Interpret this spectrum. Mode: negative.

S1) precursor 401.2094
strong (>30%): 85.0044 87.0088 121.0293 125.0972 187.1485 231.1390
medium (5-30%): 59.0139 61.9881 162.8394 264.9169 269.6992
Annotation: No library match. Formula candidates: C22H29N2O5- (score 0.16, explains 72%). By mass alone: 125.0972 C8H13O-, 121.0293 C7H5O2-, 87.0088 C3H3O3-, 59.0139 C2H3O2-. CE 27.5.
